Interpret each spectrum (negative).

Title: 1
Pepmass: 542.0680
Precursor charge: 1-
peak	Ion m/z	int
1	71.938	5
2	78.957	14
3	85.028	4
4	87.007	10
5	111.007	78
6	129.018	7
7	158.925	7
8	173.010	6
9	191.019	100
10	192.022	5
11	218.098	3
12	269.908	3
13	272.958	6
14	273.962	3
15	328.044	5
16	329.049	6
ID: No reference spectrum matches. Formula: undetermined. Eluted at 1.8 min. Collision energy 30.

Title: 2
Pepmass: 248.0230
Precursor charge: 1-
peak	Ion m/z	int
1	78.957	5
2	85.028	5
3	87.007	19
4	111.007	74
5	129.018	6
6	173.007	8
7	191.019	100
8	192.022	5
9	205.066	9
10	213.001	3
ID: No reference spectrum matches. Formula: undetermined. Eluted at 1.8 min. Collision energy 30.

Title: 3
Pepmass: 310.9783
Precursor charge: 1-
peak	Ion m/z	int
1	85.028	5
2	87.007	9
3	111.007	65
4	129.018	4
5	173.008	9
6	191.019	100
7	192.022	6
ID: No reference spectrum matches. Formula: undetermined. Eluted at 1.8 min. Collision energy 30.

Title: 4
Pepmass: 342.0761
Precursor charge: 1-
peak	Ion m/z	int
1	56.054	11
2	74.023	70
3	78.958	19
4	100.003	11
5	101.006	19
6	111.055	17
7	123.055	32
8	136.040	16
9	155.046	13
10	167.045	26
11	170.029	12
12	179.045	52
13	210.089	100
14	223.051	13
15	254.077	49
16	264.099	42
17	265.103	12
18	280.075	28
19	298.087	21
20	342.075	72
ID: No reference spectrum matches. Formula: undetermined. Eluted at 1.8 min. Collision energy 30.

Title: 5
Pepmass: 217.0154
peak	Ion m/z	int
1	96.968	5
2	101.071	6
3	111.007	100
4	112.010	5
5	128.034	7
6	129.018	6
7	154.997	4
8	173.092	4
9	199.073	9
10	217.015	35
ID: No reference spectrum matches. Formula: undetermined. Eluted at 1.8 min. Collision energy 30.

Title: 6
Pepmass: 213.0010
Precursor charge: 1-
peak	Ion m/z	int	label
1	87.008	100	C3H3O3-
2	92.927	13
3	99.005	3
4	125.872	3
5	127.001	20	C3H4NaO4- (C3H2O3 lost)
6	151.000	14	C5H4NaO4- (CH2O3 lost)
7	152.980	4	C4H2NaO5- (C2H4O2 lost)
8	157.862	4
9	168.989	7
ID: Best ion formula, uncertain: C6H6NaO7-. Another ion of the same compound would help confirm this. Eluted at 1.8 min. Collision energy 30.

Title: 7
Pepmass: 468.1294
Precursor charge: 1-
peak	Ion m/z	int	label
1	74.023	6	C2H4NO2-
2	128.034	32	C5H6NO3-
3	143.044	42	C5H7N2O3-
4	146.044	4	C5H8NO4-
5	160.006	21	C5H6NO3S-
6	177.033	10
7	179.045	11	C8H7N2O3-
8	197.056	5	C8H9N2O4-
9	200.057	11	C11H8N2O2-•
10	210.089	21	C11H14O4-•
11	254.078	36	C12H14O6-•
12	270.110	4
13	272.087	47	C10H14N3O6-
14	273.090	4
15	282.108	4
16	288.066	13	C6H14N3O10-
17	306.078	100	C15H16NO4S-
18	307.082	7
19	326.103	3
20	344.108	5
21	348.090	4
22	378.101	18	C14H20NO11- (C2H6N2S lost)
ID: C16H26N3O11S-; most likely C16H27N3O11S as [M-H]-. No structure assigned. Eluted at 1.8 min. Collision energy 30.

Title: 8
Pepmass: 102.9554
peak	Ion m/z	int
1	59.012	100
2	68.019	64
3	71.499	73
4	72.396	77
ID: Reads as inorganic or metal-containing ion. A better scan would help confirm this. Eluted at 1.8 min. Collision energy 30.

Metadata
Sample origin: Homo sapiens
Mass spectrometer: Agilent 6545 QTOF
Material: breast cancer cells
Genotype: control (empty vector)
Strain: MDA-MB-231
Extract: 80% methanol
Run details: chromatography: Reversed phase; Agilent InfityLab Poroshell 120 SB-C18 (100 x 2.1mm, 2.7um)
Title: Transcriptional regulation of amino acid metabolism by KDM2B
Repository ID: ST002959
